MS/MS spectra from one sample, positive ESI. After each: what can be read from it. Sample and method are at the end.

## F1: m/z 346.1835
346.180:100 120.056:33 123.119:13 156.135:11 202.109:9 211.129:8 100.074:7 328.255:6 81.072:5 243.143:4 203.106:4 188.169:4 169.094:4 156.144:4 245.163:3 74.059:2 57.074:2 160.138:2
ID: Small ions: 81.072 C6H9+, 74.059 C3H8NO+. RT 14.2 min.

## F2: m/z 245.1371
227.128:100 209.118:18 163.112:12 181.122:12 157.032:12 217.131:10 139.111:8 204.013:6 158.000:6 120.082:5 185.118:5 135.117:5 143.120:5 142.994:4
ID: Mass differences fit H2O to 227.128, 2 H2O to 209.118, CH2O2 + H2O to 181.122. Ranked ion formulas (unconfirmed): C12H21O5+ (score 0.95, explains 53%). The first would be C12H20O5 as [M+H]+. Under C12H21O5+: main product ions: 227.128 C12H19O4+, 209.118 C12H17O3+, 185.118 C10H17O3+, 181.122 C11H17O2+, 163.112 C11H15O+, 139.111 C9H15O+, 135.117 C10H15+. RT 14.1 min.

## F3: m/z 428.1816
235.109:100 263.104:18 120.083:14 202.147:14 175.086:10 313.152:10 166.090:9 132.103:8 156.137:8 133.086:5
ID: [M+H]+ of C22H25N3O6; probably Asp-Phe-Phe, NC(CC(=O)O)C(=O)NC(Cc1ccccc1)C(=O)NC(Cc1ccccc1)C(=O)O or a near isomer. Likely class: Polypeptides. RT 14.3 min.
Annotated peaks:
- 132.103: C6H14NO2+
- 175.086: C10H11N2O+
- 235.109: C12H15N2O3+
- 263.104: C13H15N2O4+
Structure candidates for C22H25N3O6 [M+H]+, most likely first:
- Asp-Phe-Phe, NC(CC(=O)O)C(=O)NC(Cc1ccccc1)C(=O)NC(Cc1ccccc1)C(=O)O 74%
- not listed 26%

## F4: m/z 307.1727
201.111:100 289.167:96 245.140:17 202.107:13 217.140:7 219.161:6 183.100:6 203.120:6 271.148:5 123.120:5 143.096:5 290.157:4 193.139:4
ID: Ranked ion formulas (unconfirmed): C14H27O7+ (score 0.13, explains 47%). RT 13.9 min.

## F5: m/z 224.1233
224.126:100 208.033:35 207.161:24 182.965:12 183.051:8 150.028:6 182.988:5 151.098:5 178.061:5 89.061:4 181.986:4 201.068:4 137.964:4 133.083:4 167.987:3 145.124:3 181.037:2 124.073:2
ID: Best ion formula, uncertain: C10H19NNaO3+. This ion alone may not settle the call. RT 14.0 min.

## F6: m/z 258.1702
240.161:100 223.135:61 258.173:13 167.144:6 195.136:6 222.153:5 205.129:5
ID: Best ion formula, uncertain: C13H24NO4+. RT 14.1 min.
Annotated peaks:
- 167.144: C11H19O+
- 223.135: C13H19O3+
- 240.161: C13H22NO3+
- 258.173: C13H24NO4+ (precursor)

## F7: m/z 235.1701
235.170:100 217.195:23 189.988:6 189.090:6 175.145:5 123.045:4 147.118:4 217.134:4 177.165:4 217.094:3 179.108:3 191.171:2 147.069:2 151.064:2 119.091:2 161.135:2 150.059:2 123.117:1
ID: Best ion formula, uncertain: C15H23O2+. This ion alone may not settle the call. RT 14.1 min.

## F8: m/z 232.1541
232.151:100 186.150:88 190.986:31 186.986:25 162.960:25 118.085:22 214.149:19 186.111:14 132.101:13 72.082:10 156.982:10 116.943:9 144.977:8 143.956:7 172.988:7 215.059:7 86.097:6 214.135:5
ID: Mass differences fit CH2O2 to 186.150. Small ions: 86.097 C5H12N+, 72.082 C4H10N+. RT 14.6 min.

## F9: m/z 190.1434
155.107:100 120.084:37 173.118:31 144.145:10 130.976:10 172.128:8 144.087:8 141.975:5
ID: Best ion formula, uncertain: C9H20NO3+. This scan alone may not settle the call. RT 14.6 min.
Annotated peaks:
- 155.107: C9H15O2+
- 173.118: C9H17O3+

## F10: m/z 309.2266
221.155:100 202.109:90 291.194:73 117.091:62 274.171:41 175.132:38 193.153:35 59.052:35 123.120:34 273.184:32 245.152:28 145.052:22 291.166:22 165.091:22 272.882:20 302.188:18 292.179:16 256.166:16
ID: Best ion formula, uncertain: C15H33O6+. This scan alone may not settle the call. RT 14.0 min.

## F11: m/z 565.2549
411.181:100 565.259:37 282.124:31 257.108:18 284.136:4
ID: Best ion formula, uncertain: C32H33N6O4+. RT 13.9 min.
Annotated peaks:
- 257.108: C18H13N2+
- 282.124: C16H16N3O2+
- 284.136: C11H18N5O4+
- 565.259: C32H33N6O4+ (precursor)
Structure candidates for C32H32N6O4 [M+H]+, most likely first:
- O=C1NC(Cc2cn(C34CC5C(=O)N6CCCC6C(=O)N5C3Nc3ccccc34)c3ccccc23)C(=O)N2CCCC12 (in silico) 11%
- Iso-naseseazine B, O=C1NC(Cc2c[nH]c3cc(C45CC6C(=O)N7CCCC7C(=O)N6C4Nc4ccccc45)ccc23)C(=O)N2CCCC12 8%
- not listed 81%

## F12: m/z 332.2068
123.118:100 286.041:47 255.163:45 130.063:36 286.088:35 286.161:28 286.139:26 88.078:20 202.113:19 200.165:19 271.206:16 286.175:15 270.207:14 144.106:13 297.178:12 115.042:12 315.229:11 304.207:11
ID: Mass differences fit C5H8O4 to 200.165. Small ions: 123.118 C9H15+. RT 14.0 min.

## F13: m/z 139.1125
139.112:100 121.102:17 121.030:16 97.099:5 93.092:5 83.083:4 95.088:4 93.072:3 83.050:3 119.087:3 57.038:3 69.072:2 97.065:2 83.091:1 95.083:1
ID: The ion is C9H15O+. RT 14.1 min.

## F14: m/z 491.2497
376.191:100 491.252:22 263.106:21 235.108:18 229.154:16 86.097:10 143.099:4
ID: Ion C24H35N4O7+, likely [M+H]+ of C24H34N4O7; structure open. RT 14.4 min.
Annotated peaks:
- 86.097: C5H12N+
- 229.154: C11H21N2O3+
- 235.108: C12H15N2O3+
- 491.252: C24H35N4O7+ (precursor)
Structure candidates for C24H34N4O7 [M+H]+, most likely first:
- CC(C)CC(NC(=O)C(Cc1ccccc1)NC(=O)C(N)CC(=O)O)C(=O)N1CCCC1C(=O)O (in silico) 7%
- CCC(C)C(NC(=O)C(Cc1ccccc1)NC(=O)C(N)CC(=O)O)C(=O)N1CCCC1C(=O)O (in silico) 6%
- not listed 87%

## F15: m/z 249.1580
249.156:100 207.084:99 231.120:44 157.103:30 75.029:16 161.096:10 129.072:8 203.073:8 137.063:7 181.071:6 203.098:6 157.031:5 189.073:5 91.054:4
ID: The ion is C12H22N2NaO2+. This ion alone may not settle the call. RT 14.3 min.

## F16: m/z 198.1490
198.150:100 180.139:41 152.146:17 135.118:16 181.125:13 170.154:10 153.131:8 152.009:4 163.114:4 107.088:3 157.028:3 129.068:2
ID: The ion is C11H20NO2+. This scan alone may not settle the call. RT 14.4 min.
Annotated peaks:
- 135.118: C10H15+
- 163.114: C11H15O+
- 170.154: C10H20NO+
- 180.139: C11H18NO+
- 198.150: C11H20NO2+ (precursor)
Structure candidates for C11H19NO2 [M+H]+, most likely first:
- azacyclododecane-2,12-dione, O=C1CCCCCCCCCC(=O)N1 10%
- not listed 90%

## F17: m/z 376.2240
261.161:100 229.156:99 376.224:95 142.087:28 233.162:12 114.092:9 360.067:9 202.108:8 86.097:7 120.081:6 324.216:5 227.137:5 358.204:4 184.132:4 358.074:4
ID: Ion C20H30N3O4+, likely [M+H]+ of C20H29N3O4; structure open. RT 14.0 min.
Annotated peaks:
- 86.097: C5H12N+
- 114.092: C6H12NO+
- 120.081: C8H10N+
- 142.087: C7H12NO2+
- 184.132: C10H18NO2+
- 202.108: C9H16NO4+
- 229.156: C11H21N2O3+
- 261.161: C15H21N2O2+
- 376.224: C20H30N3O4+ (precursor)
Structure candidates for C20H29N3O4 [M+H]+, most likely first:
- CC(C)C(C(=O)N1CCCC1C(=O)O)N(C)C(=O)C(N)Cc1ccccc1 (in silico) 20%
- not listed 80%

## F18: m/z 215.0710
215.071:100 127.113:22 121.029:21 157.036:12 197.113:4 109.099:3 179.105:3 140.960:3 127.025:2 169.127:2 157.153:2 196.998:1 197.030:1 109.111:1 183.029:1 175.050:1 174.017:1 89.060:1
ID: Best ion formula, uncertain: C13H11O3+. RT 14.4 min.

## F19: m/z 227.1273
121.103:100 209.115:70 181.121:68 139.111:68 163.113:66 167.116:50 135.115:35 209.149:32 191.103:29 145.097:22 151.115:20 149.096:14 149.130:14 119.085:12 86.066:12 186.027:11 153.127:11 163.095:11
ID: Mass differences fit CH2O2 to 181.121, CH2O2 + H2O to 163.113, C2H2O3 to 153.127. Small ions: 121.103 C9H13+. RT 14.1 min.

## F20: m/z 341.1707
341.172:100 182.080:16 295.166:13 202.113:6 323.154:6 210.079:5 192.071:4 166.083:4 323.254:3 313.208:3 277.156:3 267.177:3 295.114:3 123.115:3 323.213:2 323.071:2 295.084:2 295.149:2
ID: The ion is C16H25N2O6+. Likely class: Carboxylic acids and derivatives. This scan alone may not settle the call. RT 14.6 min.
Annotated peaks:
- 277.156: C15H21N2O3+
- 295.166: C15H23N2O4+
- 341.172: C16H25N2O6+ (precursor)

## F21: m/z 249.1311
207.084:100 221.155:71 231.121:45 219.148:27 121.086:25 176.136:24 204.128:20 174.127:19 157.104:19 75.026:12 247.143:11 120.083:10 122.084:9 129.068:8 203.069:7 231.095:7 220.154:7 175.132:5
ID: Best ion formula, uncertain: C15H21OS+. This scan alone may not settle the call. RT 14.0 min.

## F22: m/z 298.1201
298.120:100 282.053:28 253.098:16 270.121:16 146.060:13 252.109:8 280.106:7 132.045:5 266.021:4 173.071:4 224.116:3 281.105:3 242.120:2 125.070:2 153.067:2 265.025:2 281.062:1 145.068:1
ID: The ion is C16H16N3O3+. This scan alone may not settle the call. RT 13.9 min.

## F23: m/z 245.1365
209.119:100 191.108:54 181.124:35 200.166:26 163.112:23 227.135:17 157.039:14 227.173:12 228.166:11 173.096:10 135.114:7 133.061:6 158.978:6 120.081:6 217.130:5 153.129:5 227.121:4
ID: Ranked ion formulas (unconfirmed): C12H21O5+ (score 0.17, explains 46%). RT 14.5 min.

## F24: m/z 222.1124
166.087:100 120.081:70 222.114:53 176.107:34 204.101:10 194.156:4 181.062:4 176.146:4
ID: Likely 3-phenyl-2-(propanoylamino)propanoic acid, CCC(=O)NC(Cc1ccccc1)C(=O)O (C12H15NO3, [M+H]+). Likely class: Carboxylic acids and derivatives. RT 14.0 min.
Annotated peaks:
- 120.081: C8H10N+ phenylalanine immonium
- 166.087: C9H12NO2+ (piece *NC(Cc1ccccc1)C(=O)O)
- 176.107: C11H14NO+
- 204.101: C12H14NO2+
- 222.114: C12H16NO3+ (precursor)
Structure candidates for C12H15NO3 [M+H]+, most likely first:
- 3-phenyl-2-(propanoylamino)propanoic acid, CCC(=O)NC(Cc1ccccc1)C(=O)O 74%
- not listed 26%

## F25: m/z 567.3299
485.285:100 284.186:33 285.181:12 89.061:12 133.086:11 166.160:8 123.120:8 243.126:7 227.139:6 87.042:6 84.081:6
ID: Small ions: 89.061 C4H9O2+, 84.081 C5H10N+. RT 14.1 min.

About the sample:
Acquired on: TripleTOF 5600
Preparation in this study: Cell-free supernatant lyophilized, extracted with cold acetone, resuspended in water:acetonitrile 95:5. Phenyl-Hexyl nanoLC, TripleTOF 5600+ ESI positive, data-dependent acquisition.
Run type: pooled QC
Method: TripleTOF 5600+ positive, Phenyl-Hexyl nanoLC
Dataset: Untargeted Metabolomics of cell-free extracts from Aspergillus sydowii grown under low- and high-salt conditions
Keywords: untargeted metabolomics, exometabolome, aspergillus
MassIVE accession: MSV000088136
